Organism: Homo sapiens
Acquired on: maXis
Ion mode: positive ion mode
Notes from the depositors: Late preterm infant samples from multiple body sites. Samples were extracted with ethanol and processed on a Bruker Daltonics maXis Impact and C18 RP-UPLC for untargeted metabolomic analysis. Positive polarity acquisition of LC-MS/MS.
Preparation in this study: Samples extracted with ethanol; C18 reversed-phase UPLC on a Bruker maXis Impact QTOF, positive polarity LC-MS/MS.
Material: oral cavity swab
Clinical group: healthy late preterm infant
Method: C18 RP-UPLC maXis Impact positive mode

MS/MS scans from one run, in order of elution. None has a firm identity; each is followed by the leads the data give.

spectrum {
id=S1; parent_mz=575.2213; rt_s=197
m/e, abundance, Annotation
139.079, 22, 
149.063, 31, 
167.067, 26, C7H12NaO3+
181.055, 123, 
233.080, 64, 
249.116, 85, 
250.119, 46, 
251.126, 29, 
261.115, 128, C15H17O4+
265.146, 102, C15H21O4+
277.113, 29, 
285.069, 27, 
293.148, 26, C18H22NaO2+
301.103, 25, 
307.154, 36, 
309.172, 24, C17H25O5+
321.138, 30, 
323.151, 67, C17H23O6+
335.150, 23, 
337.111, 398, C20H17O5+
337.167, 21, C18H25O6+
338.116, 79, 
341.134, 25, C18H22NaO5+
365.143, 344, 
366.146, 54, 
495.163, 46, 
572.333, 77, 
575.221, 999, C31H36NaO9+ precursor
}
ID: C31H36NaO9+; most likely C31H36O9 as [M+Na]+. No structure assigned. This scan alone may not settle the call.

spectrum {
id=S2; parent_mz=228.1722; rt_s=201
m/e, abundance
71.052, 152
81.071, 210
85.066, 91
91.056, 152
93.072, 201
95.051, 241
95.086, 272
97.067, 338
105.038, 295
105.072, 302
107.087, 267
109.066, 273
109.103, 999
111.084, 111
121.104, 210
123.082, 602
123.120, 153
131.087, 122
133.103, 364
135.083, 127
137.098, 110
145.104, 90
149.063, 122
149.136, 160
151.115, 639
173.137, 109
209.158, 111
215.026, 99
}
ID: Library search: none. No formula scored well. By mass alone: 123.082 C8H11O+, 107.087 C8H11+, 95.086 C7H11+, 95.051 C6H7O+, 93.072 C7H9+, 81.071 C6H9+.

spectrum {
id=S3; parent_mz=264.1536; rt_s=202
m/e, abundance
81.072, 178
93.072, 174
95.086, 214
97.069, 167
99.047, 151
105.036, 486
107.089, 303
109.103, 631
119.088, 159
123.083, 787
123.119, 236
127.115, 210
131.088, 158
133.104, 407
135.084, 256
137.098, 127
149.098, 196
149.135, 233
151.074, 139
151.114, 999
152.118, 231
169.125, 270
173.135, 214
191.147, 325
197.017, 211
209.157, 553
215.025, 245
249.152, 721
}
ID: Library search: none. No formula scored well. By mass alone: 109.103 C8H13+, 95.086 C7H11+, 81.072 C6H9+.

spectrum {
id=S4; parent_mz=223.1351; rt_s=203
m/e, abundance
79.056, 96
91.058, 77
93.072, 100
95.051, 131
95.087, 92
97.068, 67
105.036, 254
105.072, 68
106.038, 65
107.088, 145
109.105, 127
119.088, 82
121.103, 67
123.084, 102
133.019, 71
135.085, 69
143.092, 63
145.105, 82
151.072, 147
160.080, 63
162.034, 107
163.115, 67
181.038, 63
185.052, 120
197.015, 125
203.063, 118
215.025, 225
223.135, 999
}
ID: Best ion formula, uncertain: C13H19O3+. This scan alone may not settle the call. Some main peaks are unassigned, so the spectrum may be mixed.

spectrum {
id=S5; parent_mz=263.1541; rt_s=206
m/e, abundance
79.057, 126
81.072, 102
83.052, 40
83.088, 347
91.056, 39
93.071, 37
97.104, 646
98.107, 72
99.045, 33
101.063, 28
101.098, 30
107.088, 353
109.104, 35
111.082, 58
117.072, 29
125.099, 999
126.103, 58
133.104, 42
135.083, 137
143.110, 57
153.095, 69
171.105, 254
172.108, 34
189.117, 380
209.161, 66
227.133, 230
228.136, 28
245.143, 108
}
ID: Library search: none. No formula scored well. Precursor loses H2O to 245.143, 2 H2O to 227.133.

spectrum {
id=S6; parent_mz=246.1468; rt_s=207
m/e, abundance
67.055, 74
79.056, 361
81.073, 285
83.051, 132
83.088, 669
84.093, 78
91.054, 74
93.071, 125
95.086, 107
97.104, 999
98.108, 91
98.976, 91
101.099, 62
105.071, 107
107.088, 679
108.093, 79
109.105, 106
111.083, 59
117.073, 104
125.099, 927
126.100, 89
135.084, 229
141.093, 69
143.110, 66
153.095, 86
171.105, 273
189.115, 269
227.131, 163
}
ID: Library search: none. No formula scored well. By mass alone: 93.071 C7H9+, 83.051 C5H7O+, 79.056 C6H7+, 67.055 C5H7+.

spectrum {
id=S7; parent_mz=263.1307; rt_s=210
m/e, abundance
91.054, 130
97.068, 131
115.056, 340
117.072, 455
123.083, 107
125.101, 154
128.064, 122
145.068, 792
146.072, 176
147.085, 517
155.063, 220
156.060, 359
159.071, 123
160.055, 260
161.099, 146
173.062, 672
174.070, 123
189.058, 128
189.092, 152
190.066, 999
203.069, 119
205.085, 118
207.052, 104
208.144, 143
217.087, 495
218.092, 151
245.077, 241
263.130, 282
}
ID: Best ion formula, uncertain: C15H19O4+. This scan alone may not settle the call. Some main peaks are unassigned, so the spectrum may be mixed.

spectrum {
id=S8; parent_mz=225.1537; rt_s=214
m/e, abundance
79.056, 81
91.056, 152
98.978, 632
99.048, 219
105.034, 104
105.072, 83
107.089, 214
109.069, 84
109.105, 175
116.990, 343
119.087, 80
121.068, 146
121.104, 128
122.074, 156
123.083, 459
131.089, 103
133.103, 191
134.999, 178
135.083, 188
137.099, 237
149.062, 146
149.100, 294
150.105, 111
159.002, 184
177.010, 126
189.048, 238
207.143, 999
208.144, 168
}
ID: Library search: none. No formula scored well. Precursor loses H2O to 207.143.

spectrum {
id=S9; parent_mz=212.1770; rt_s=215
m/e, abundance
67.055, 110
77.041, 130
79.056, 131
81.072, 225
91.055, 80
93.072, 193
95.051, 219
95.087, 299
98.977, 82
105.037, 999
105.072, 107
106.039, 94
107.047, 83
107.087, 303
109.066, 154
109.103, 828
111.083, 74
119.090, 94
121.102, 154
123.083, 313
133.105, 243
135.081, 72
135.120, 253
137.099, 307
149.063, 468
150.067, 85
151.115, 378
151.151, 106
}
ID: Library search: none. No formula scored well. By mass alone: 121.102 C9H13+, 107.087 C8H11+, 95.087 C7H11+, 95.051 C6H7O+, 79.056 C6H7+, 67.055 C5H7+.

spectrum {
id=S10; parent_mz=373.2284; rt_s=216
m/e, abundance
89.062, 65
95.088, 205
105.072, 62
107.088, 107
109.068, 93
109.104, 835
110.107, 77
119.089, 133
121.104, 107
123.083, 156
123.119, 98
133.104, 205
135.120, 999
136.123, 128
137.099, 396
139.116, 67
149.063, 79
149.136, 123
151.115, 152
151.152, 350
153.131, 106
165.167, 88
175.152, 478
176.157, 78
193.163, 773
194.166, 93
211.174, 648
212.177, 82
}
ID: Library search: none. No formula scored well. Precursor loses C6H10O5 to 211.174, C6H12O6 to 193.163. By mass alone: 123.119 C9H15+, 95.088 C7H11+.

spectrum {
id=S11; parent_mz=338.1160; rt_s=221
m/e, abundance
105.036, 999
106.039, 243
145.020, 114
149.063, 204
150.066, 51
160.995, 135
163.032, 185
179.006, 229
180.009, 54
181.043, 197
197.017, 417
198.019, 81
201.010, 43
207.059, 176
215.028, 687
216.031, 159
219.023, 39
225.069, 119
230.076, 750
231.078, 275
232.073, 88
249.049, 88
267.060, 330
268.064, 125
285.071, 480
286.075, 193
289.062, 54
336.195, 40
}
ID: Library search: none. Candidate ion formulas, none certain: C15H20N3O4S+ (96% of fragment height).

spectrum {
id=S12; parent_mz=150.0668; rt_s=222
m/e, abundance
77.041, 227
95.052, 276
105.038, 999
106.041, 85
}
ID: C7H8N3O+; most likely C7H7N3O as [M+H]+. No structure assigned. Some main peaks are unassigned, so the spectrum may be mixed.

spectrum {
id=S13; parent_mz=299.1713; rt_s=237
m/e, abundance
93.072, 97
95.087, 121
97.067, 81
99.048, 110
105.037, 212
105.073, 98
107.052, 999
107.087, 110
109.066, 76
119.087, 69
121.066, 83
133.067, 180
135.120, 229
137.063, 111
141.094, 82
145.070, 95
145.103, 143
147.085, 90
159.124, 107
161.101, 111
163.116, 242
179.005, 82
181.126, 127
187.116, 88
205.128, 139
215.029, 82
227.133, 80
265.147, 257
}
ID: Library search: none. No formula scored well. By mass alone: 107.087 C8H11+, 95.087 C7H11+.

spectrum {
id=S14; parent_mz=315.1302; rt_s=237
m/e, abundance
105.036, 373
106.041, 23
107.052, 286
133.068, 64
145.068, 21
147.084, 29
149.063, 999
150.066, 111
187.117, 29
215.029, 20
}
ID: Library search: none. Candidate ion formulas, none certain: C16H19N4OS+ (97% of fragment height).

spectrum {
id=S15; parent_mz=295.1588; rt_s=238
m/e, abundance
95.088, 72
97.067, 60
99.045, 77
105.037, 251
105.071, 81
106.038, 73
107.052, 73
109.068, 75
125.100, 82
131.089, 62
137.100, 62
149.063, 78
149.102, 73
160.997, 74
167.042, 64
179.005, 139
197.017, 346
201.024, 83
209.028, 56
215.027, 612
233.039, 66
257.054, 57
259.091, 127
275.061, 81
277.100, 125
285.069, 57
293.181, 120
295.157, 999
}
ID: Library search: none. No formula scored well. Precursor loses C6H10O4 to 149.102. By mass alone: 97.067 C6H9O+.

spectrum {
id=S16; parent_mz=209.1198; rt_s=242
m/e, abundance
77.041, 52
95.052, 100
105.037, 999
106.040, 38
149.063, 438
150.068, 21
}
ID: Best ion formula, uncertain: C12H17O3+. This scan alone may not settle the call. Some main peaks are unassigned, so the spectrum may be mixed.

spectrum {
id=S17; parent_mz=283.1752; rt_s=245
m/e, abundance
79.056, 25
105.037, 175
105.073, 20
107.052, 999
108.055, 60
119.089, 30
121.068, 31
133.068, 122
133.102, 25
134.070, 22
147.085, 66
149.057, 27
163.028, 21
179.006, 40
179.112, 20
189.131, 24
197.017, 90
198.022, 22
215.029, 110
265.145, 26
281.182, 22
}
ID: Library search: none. Candidate ion formulas, none certain: C16H27O2S+ (65% of fragment height).

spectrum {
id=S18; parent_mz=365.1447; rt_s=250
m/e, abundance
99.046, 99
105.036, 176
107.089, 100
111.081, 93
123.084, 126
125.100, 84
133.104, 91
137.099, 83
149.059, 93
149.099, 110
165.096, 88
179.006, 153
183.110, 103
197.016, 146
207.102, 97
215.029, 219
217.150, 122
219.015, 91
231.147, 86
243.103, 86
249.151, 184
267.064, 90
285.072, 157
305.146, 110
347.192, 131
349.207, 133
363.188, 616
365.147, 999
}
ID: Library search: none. No formula scored well. By mass alone: 99.046 C5H7O2+.

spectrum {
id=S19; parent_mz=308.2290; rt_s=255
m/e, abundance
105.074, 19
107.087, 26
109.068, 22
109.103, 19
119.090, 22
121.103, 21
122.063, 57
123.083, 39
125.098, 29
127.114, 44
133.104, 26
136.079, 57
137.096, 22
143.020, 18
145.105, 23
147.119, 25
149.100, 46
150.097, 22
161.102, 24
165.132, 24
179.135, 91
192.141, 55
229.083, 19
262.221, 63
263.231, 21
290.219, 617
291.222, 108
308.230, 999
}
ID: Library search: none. No formula scored well. Precursor loses H2O to 290.219.
